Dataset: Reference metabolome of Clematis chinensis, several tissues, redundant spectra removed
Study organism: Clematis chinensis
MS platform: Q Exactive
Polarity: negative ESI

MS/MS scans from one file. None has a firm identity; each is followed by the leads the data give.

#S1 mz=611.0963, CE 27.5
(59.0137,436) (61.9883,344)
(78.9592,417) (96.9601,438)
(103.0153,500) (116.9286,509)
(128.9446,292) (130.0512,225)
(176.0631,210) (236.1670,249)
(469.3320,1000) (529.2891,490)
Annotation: Small ions: 130.0512 C5H8NO3-, 59.0137 C2H3O2-.

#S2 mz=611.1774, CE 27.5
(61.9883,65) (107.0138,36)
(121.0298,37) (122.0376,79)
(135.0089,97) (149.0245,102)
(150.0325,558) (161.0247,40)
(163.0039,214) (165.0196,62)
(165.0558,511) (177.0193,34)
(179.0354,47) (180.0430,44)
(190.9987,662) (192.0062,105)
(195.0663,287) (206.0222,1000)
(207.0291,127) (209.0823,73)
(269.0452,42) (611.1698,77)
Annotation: Best ion formula, uncertain: C31H31O13-.
Peaks: 149.0245 C8H5O3-; 150.0325 C8H6O3-•; 161.0247 C9H5O3-; 165.0196 C8H5O4-; 165.0558 C9H9O3-; 179.0354 C9H7O4-; 195.0663 C10H11O4-; 206.0222 C10H6O5-•; 209.0823 C11H13O4-; 269.0452 C15H9O5-

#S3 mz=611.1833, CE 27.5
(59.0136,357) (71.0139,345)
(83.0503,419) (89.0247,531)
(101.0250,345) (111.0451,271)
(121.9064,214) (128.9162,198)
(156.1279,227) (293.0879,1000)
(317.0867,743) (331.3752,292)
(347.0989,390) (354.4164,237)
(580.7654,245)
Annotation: Best ion formula, uncertain: C24H35O18-.
Peaks: 59.0136 C2H3O2-; 71.0139 C3H3O2-; 83.0503 C5H7O-; 89.0247 C3H5O3-; 101.0250 C4H5O3-; 111.0451 C6H7O2-; 293.0879 C11H17O9-; 317.0867 C13H17O9-; 347.0989 C14H19O10-

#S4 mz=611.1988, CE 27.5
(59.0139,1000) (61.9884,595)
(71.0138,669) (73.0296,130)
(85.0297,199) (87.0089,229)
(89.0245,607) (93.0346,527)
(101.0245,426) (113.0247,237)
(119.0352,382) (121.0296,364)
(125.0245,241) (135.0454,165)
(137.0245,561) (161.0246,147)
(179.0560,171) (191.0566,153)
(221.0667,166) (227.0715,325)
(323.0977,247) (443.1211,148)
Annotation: Best ion formula, uncertain: C28H35O15-.
Peaks: 59.0139 C2H3O2-; 71.0138 C3H3O2-; 73.0296 C3H5O2-; 85.0297 C4H5O2-; 87.0089 C3H3O3-; 89.0245 C3H5O3-; 93.0346 C6H5O-; 101.0245 C4H5O3-; 113.0247 C5H5O3-; 119.0352 C4H7O4-; 121.0296 C7H5O2-; 125.0245 C6H5O3-; 135.0454 C8H7O2-; 137.0245 C7H5O3-; 161.0246 C9H5O3-; 179.0560 C6H11O6-; 191.0566 C7H11O6-; 221.0667 C8H13O7-; 227.0715 C14H11O3-; 323.0977 C12H19O10-; 443.1211 C19H23O12-

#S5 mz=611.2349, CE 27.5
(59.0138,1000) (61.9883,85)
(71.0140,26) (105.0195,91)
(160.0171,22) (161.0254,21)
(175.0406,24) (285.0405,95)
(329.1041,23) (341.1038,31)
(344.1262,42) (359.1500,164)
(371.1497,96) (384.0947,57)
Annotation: Likely formula C27H36O12 ([M+CH3COO]-, ion C29H39O14-).
Peaks: 59.0138 C2H3O2-; 105.0195 C3H5O4-; 285.0405 C15H9O6-; 359.1500 C20H23O6-; 371.1497 C21H23O6-

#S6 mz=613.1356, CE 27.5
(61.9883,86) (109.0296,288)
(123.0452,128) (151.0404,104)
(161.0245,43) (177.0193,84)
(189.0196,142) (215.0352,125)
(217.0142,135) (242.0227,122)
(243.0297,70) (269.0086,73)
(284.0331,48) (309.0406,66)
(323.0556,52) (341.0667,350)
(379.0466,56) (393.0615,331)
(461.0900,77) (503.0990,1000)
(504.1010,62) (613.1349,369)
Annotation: Best ion formula, uncertain: C33H25O12-.
Peaks: 109.0296 C6H5O2-; 123.0452 C7H7O2-; 151.0404 C8H7O3-; 161.0245 C9H5O3-; 177.0193 C9H5O4-; 215.0352 C12H7O4-; 243.0297 C13H7O5-; 309.0406 C17H9O6-; 323.0556 C18H11O6-; 341.0667 C18H13O7-; 379.0466 C20H11O8-; 393.0615 C21H13O8-; 461.0900 C25H17O9-; 503.0990 C27H19O10-; 613.1349 precursor

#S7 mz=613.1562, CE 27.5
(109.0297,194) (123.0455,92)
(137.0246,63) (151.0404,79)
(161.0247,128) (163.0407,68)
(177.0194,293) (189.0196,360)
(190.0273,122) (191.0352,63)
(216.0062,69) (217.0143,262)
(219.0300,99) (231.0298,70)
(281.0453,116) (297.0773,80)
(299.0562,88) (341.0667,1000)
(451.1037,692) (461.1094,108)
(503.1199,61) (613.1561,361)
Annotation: Likely formula C30H30O14 ([M-H]-, ion C30H29O14-).
Peaks: 109.0297 C6H5O2-; 123.0455 C7H7O2-; 137.0246 C7H5O3-; 151.0404 C8H7O3-; 161.0247 C9H5O3-; 163.0407 C9H7O3-; 177.0194 C9H5O4-; 190.0273 C10H6O4-•; 191.0352 C10H7O4-; 219.0300 C11H7O5-; 231.0298 C12H7O5-; 281.0453 C16H9O5-; 297.0773 C17H13O5-; 299.0562 C16H11O6-; 341.0667 C18H13O7-; 451.1037 C24H19O9-; 461.1094 C22H21O11-; 503.1199 C24H23O12-; 613.1561 precursor
Possible structures for C30H30O14 [M-H]- (probability): Cinchonain Id 7-glucoside, O=C1CC(c2ccc(O)c(O)c2)c2c(OC3OC(CO)C(O)C(O)C3O)cc3c(c2O1)CC(O)C(c1ccc(O)c(O)c1)O3, p=0.20; O=C1CC(c2ccc(OC3OC(CO)C(O)C(O)C3O)c(O)c2)c2c(O)cc3c(c2O1)CC(O)C(c1ccc(O)c(O)c1)O3, p=0.04; something else, p=0.76

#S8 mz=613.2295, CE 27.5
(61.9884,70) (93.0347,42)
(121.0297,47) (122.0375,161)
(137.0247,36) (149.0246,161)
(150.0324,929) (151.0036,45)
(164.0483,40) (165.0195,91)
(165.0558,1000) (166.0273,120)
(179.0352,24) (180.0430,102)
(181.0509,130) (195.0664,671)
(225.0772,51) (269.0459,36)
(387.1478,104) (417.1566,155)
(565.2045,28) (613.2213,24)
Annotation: Tentatively buddlenol C, COc1cc(C(O)C(CO)Oc2c(OC)cc(C3OCC4C(c5cc(OC)c(O)c(OC)c5)OCC34)cc2OC)ccc1O or a related isomer (C32H38O12, [M-H]-). Likely class: Furanoid lignans.
Peaks: 93.0347 C6H5O-; 121.0297 C7H5O2-; 122.0375 C7H6O2-•; 149.0246 C8H5O3-; 150.0324 C8H6O3-•; 165.0195 C8H5O4-; 165.0558 C9H9O3-; 166.0273 C8H6O4-•; 180.0430 C9H8O4-•; 181.0509 C9H9O4-; 195.0664 C10H11O4-; 225.0772 C11H13O5-; 417.1566 C22H25O8-
Possible structures for C32H38O12 [M-H]- (probability): buddlenol C, COc1cc(C(O)C(CO)Oc2c(OC)cc(C3OCC4C(c5cc(OC)c(O)c(OC)c5)OCC34)cc2OC)ccc1O, p=0.38; COc1cc(OC(CO)C(O)c2cc(OC)c(O)c(OC)c2)ccc1C1OCC2C(c3cc(OC)c(O)c(OC)c3)OCC12, p=0.03; something else, p=0.59

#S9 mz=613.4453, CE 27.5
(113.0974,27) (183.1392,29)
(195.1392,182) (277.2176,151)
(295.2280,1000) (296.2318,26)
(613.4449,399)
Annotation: Ranked ion formulas (unconfirmed): C33H61N2O8- 0.09.

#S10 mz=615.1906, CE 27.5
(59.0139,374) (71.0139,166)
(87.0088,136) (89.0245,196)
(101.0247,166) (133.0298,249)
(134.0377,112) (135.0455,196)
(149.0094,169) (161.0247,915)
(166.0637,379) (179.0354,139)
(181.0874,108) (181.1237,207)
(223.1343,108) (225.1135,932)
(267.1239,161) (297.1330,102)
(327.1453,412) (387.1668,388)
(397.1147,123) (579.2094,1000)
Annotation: Small ions: 101.0247 C4H5O3-, 89.0245 C3H5O3-, 87.0088 C3H3O3-, 71.0139 C3H3O2-, 59.0139 C2H3O2-.

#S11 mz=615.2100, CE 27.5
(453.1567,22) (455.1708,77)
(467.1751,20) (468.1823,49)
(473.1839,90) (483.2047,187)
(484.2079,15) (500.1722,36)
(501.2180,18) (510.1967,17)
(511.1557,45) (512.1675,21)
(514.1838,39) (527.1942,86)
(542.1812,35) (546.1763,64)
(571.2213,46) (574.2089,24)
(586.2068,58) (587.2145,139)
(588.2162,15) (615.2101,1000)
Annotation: Mass differences fit CO to 587.2145, CO2 to 571.2213, C6H10O5 to 453.1567.

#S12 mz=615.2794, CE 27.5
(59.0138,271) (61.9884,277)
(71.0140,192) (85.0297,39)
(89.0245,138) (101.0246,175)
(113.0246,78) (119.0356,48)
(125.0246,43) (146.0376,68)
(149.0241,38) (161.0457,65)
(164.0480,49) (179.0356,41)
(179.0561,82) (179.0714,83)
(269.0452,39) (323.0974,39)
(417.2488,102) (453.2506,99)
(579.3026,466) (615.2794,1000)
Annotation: Best ion formula, uncertain: C27H48ClO13-.
Peaks: 59.0138 C2H3O2-; 71.0140 C3H3O2-; 85.0297 C4H5O2-; 89.0245 C3H5O3-; 101.0246 C4H5O3-; 113.0246 C5H5O3-; 119.0356 C4H7O4-; 125.0246 C6H5O3-; 146.0376 C9H6O2-•; 149.0241 C8H5O3-; 161.0457 C6H9O5-; 164.0480 C9H8O3-•; 179.0356 C9H7O4-; 179.0561 C6H11O6-; 179.0714 C10H11O3-; 269.0452 C15H9O5-; 323.0974 C12H19O10-; 417.2488 C21H37O8-; 453.2506 C24H37O8-; 579.3026 C27H47O13-; 615.2794 precursor

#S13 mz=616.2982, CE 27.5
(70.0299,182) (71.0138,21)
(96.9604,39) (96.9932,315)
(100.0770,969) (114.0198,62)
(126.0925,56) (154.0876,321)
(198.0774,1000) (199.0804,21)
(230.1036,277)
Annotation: Ranked ion formulas (unconfirmed): C29H46NO13- 0.85. Assuming C29H46NO13-: main product ions: 230.1036 C10H16NO5-, 198.0774 C9H12NO4-, 154.0876 C8H12NO2-, 126.0925 C7H12NO-, 114.0198 C4H4NO3-, 100.0770 C5H10NO-, 96.9932 C4HO3-, 70.0299 C3H4NO-.

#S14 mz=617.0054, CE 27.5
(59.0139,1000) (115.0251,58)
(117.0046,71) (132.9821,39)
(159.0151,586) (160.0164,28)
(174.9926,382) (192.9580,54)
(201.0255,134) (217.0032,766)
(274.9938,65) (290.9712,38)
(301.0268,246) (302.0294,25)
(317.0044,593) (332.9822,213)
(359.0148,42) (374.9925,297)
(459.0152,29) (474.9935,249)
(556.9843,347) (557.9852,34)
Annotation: Mass differences fit C2H4O2 to 556.9843. Small ions: 59.0139 C2H3O2-.

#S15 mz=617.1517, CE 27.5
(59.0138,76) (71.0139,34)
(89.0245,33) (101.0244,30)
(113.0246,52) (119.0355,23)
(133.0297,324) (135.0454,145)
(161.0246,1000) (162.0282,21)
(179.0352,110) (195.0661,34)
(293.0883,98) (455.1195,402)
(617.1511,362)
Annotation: Best ion formula, uncertain: C29H29O15-.
Peaks: 59.0138 C2H3O2-; 113.0246 C5H5O3-; 133.0297 C8H5O2-; 135.0454 C8H7O2-; 161.0246 C9H5O3-; 179.0352 C9H7O4-; 293.0883 C11H17O9-; 455.1195 C20H23O12-; 617.1511 precursor

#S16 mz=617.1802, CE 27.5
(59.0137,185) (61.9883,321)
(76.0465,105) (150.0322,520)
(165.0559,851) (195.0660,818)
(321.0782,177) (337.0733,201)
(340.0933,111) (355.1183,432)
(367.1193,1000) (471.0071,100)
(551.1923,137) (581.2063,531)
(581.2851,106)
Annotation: Mass differences fit HCl to 581.2063. Small ions: 59.0137 C2H3O2-.

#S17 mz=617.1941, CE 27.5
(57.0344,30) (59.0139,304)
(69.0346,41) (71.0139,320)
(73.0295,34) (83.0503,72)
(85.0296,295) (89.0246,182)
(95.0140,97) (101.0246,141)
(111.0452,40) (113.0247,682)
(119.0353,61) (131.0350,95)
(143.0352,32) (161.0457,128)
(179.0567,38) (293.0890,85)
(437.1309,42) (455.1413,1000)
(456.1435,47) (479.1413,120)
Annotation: Best ion formula, uncertain: C23H37O19-. Likely class: Organooxygen compounds.
Peaks: 59.0139 C2H3O2-; 69.0346 C4H5O-; 71.0139 C3H3O2-; 83.0503 C5H7O-; 85.0296 C4H5O2-; 89.0246 C3H5O3-; 95.0140 C5H3O2-; 101.0246 C4H5O3-; 111.0452 C6H7O2-; 113.0247 C5H5O3-; 119.0353 C4H7O4-; 131.0350 C5H7O4-; 161.0457 C6H9O5-; 293.0890 C11H17O9-; 437.1309 C17H25O13-; 455.1413 C17H27O14-; 479.1413 C19H27O14-

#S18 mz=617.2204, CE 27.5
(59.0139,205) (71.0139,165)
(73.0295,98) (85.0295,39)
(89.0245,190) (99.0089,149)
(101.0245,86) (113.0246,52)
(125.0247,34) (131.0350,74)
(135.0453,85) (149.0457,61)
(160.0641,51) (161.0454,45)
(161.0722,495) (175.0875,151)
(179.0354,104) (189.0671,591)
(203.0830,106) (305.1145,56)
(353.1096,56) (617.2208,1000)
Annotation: Ranked ion formulas (unconfirmed): C26H37N2O15- 0.28. Small ions: 125.0247 C6H5O3-, 113.0246 C5H5O3-, 101.0245 C4H5O3-, 99.0089 C4H3O3-, 89.0245 C3H5O3-, 85.0295 C4H5O2-, 73.0295 C3H5O2-, 71.0139 C3H3O2-, 59.0139 C2H3O2-.

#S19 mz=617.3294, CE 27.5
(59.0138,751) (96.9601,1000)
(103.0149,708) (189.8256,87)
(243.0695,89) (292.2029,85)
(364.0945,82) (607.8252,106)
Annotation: Ranked ion formulas (unconfirmed): C30H53N2O7S2- 0.57. Top candidate: [M-H]- of C30H54N2O7S2. Assuming C30H53N2O7S2-: fragments: 243.0695 C11H15O4S-, 103.0149 C2H3N2O3-, 96.9601 HO4S-, 59.0138 C2H3O2-.

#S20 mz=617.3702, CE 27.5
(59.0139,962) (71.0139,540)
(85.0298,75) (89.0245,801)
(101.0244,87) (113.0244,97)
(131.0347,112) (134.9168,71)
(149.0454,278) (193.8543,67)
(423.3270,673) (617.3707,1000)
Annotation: [M-H]- of C35H54O9; probably CC1(C)CCC2(C(=O)O)CCC3(C)C(=CCC4C5(C)CCC(OC6OCC(O)C(O)C6O)C(C)(C(=O)O)C5CCC43C)C2C1 or a near isomer. Likely class: Prenol lipids.
Peaks: 59.0139 C2H3O2-; 71.0139 C3H3O2-; 85.0298 C4H5O2-; 89.0245 C3H5O3-; 101.0244 C4H5O3-; 113.0244 C5H5O3-; 131.0347 C5H7O4-; 149.0454 C5H9O5-; 423.3270 C29H43O2-; 617.3707 precursor
Possible structures for C35H54O9 [M-H]- (probability): CC1(C)CCC2(C(=O)O)CCC3(C)C(=CCC4C5(C)CCC(OC6OCC(O)C(O)C6O)C(C)(C(=O)O)C5CCC43C)C2C1, p=0.71; something else, p=0.29

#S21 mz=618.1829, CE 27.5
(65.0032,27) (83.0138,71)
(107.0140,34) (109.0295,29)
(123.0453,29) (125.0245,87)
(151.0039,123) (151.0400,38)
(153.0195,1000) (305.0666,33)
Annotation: Ranked ion formulas (unconfirmed): C29H32NO14- 0.84. Top candidate: [M-H]- of C29H33NO14. Assuming C29H32NO14-: peaks explained: 153.0195 C7H5O4-, 125.0245 C6H5O3-, 83.0138 C4H3O2-.

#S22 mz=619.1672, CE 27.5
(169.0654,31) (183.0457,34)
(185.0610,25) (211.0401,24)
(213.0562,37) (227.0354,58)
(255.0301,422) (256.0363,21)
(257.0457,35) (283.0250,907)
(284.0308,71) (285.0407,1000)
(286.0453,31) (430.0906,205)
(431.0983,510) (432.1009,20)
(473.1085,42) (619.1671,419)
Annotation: Tentatively CC(=O)OC1C(Oc2c(-c3ccc(O)cc3)oc3cc(OC4OC(C)C(O)C(O)C4O)cc(O)c3c2=O)OC(C)C(O)C1O or a related isomer (C29H32O15, [M-H]-). Likely class: Flavonoids.
Peaks: 227.0354 C13H7O4-; 285.0407 C15H9O6-; 430.0906 C21H18O10-•; 431.0983 C21H19O10-; 473.1085 C23H21O11-; 619.1671 precursor
Possible structures for C29H32O15 [M-H]- (probability): CC(=O)OC1C(Oc2c(-c3ccc(O)cc3)oc3cc(OC4OC(C)C(O)C(O)C4O)cc(O)c3c2=O)OC(C)C(O)C1O, p=0.08; CC(=O)OC1C(O)C(C)OC(Oc2c(-c3ccc(O)cc3)oc3cc(OC4OC(C)C(O)C(O)C4O)cc(O)c3c2=O)C1O, p=0.05; CC(=O)OC1C(C)OC(Oc2c(-c3ccc(O)cc3)oc3cc(OC4OC(C)C(O)C(O)C4O)cc(O)c3c2=O)C(O)C1O, p=0.04; something else, p=0.83
